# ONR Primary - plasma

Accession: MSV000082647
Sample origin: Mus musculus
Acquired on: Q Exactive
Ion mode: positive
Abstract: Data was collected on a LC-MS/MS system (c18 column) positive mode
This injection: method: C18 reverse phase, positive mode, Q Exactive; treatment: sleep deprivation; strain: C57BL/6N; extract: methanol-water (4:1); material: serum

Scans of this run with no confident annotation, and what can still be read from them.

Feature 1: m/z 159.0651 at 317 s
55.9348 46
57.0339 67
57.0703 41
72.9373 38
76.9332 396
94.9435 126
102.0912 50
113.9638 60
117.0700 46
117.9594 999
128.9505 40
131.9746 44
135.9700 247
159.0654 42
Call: Best ion formula, uncertain: C7H11O4+. This scan alone may not settle the call. Some main peaks are unassigned, so the spectrum may be mixed.

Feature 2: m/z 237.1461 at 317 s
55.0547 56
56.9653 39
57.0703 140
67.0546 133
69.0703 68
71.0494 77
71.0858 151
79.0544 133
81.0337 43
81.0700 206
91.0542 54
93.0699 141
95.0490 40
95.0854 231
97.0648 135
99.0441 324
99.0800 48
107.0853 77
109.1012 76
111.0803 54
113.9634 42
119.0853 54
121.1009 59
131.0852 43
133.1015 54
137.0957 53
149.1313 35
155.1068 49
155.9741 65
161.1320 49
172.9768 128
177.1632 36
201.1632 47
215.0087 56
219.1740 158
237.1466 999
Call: Best ion formula, uncertain: C12H22NaO3+. The call may need more than this one scan.

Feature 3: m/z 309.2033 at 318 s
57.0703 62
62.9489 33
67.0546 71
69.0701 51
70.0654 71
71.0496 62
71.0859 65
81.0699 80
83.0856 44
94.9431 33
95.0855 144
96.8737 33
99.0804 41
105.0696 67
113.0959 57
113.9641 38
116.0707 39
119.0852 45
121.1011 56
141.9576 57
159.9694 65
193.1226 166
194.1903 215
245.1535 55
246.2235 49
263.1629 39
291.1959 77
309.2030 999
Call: Fragments with one fitting formula: 95.0855 C7H11+, 81.0699 C6H9+, 67.0546 C5H7+.
